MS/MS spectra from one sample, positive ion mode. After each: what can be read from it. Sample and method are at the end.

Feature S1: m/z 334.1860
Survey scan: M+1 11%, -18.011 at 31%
strong (>30%): 54.918 97.065 [C6H9O+] 101.060 [C5H9O2+] 109.065 [C7H9O+] 111.080 [C7H11O+] 113.060 [C6H9O2+] 131.070 [C6H11O3+] 169.087
medium (5-30%): 55.054 [C4H7+] 63.007 [CH3O3+] 231.042
Likely formula C15H24O7 ([M+NH4]+, ion C15H28NO7+). It comes off at 354 s. CE 30.

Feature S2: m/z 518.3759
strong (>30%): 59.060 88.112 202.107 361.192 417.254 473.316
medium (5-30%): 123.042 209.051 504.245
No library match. No confident formula. Neutral losses: C2H7N to 473.316. Fragments with one fitting formula: 88.112 C5H14N+, 59.060 C2H7N2+. The spectrum may be mixed. It comes off at 355 s. CE 30.

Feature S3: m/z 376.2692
strong (>30%): 88.112 [C5H14N+] 97.065 [C6H9O+] 97.077 99.044 [C5H7O2+] 99.880 113.059 [C6H9O2+]
Tentative composition C19H38NO6+. The spectrum may be mixed. It comes off at 355 s. CE 30.

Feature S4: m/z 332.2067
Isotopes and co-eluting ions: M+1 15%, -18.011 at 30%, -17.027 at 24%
strong (>30%): 50.001 66.891 88.112 [C5H14N+] 169.086 [C9H13O3+]
Tentative composition C16H30NO6+. It comes off at 354 s. CE 30.

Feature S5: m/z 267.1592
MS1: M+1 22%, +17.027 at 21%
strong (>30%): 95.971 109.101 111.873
Tentative composition C15H23O4+. It comes off at 355 s. CE 30.

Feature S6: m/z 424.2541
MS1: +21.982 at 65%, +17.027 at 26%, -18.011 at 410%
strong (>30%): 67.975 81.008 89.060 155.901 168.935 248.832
Tentative composition C19H38NO9+. Another ion of the same compound would help confirm this. Some main peaks are unassigned, so the spectrum may be mixed. It comes off at 355 s. CE 30.

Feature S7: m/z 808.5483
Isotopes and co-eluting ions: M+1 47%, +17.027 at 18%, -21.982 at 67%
strong (>30%): 184.073 [C5H15NO4P+]
weak (<5%): 86.097 808.542 [C45H79NO9P+ (precursor)]
Tentative composition C45H79NO9P+. It comes off at 356 s. CE 30.

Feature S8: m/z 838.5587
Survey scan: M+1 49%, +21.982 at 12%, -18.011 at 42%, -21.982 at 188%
strong (>30%): 184.073 [C5H15NO4P+]
medium (5-30%): 567.402 [C29H60O8P+] 691.395
weak (<5%): 125.000 146.982 655.491 750.469
[M+H]+ of C46H80NO10P; a weak lead is CCCCCCCCC=CCC=CC=CC(O)CCCC(=O)OCC(COP(=O)([O-])OCC[N+](C)(C)C)OC(=O)CCCCCCCCc1oc(CCC)c(C)c1C or something close to it. It comes off at 355 s. CE 30.

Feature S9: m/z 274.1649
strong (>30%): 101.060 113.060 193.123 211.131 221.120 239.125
The ion is C13H24NO5+. A better scan would help confirm this. The spectrum may be mixed. It comes off at 354 s. CE 30.

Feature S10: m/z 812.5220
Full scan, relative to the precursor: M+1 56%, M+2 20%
strong (>30%): 184.073 [C5H15NO4P+]
weak (<5%): 86.096 125.000
Tentative composition C47H75NO8P+. It comes off at 353 s. CE 30.

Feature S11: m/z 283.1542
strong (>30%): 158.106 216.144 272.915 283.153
Tentative composition C15H23O5+. Another ion of the same compound would help confirm this. Some main peaks are unassigned, so the spectrum may be mixed. The spectrum may be mixed. It comes off at 354 s. CE 30.

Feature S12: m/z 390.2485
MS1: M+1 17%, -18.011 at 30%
strong (>30%): 149.023 [C8H5O3+]
medium (5-30%): 57.070 [C4H9+] 71.085 [C5H11+] 88.112 [C5H14N+] 123.080 [C8H11O+] 150.974 167.034 [C8H7O4+] 169.087 [C9H13O3+] 311.298
Tentative composition C19H36NO7+. Another ion of the same compound would help confirm this. It comes off at 354 s. CE 30.

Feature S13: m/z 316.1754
strong (>30%): 66.952 88.112 [C5H14N+] 97.065 [C6H9O+] 102.091 [C5H12NO+] 111.043 [C6H7O2+] 238.107 [C12H16NO4+ (C3H10O2 lost)]
Tentative composition C15H26NO6+. The spectrum may be mixed. It comes off at 354 s. CE 30.

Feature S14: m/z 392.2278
strong (>30%): 149.023 [C8H5O3+] 150.026
medium (5-30%): 57.070 [C4H9+] 71.085 [C5H11+] 88.112 [C5H14N+] 113.060 [C6H9O2+] 167.034 [C8H7O4+] 168.037
weak (<5%): 76.027 96.866 97.065 [C6H9O+] 101.060 [C5H9O2+] 123.080 220.244
Tentative composition C18H34NO8+. Another ion of the same compound would help confirm this. The spectrum may be mixed. It comes off at 354 s. CE 30.

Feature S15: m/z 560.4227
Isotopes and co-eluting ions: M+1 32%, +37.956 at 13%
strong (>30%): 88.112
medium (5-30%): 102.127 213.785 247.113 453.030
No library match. No confident formula. Fragments with one fitting formula: 102.127 C6H16N+, 88.112 C5H14N+. It comes off at 356 s. CE 30.

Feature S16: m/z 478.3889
strong (>30%): 88.112 [C5H14N+]
medium (5-30%): 97.065 [C6H9O+] 99.044 [C5H7O2+] 101.060 [C5H9O2+] 207.020 227.931 475.006
Tentative composition C29H52NO4+. The spectrum may be mixed. It comes off at 354 s. CE 30.

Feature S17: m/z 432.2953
strong (>30%): 88.112 [C5H14N+]
medium (5-30%): 59.061 97.065 [C6H9O+] 121.101 [C9H13+] 150.062 169.088 [C12H11N+•]
Tentative composition C22H42NO7+. A better scan would help confirm this. The spectrum may be mixed. It comes off at 354 s. CE 30.

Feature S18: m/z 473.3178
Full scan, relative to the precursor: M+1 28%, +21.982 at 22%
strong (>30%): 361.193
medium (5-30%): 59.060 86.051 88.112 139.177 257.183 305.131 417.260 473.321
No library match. No confident formula. Fragments with one fitting formula: 88.112 C5H14N+, 59.060 C2H7N2+. It comes off at 355 s. CE 30.

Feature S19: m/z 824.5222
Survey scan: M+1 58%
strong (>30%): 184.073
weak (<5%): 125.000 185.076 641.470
Tentative composition C46H76NNaO8P+. A better scan would help confirm this. It comes off at 355 s. CE 30.

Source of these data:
Instrument: Thermo Orbitrap ID-X Tribrid
Study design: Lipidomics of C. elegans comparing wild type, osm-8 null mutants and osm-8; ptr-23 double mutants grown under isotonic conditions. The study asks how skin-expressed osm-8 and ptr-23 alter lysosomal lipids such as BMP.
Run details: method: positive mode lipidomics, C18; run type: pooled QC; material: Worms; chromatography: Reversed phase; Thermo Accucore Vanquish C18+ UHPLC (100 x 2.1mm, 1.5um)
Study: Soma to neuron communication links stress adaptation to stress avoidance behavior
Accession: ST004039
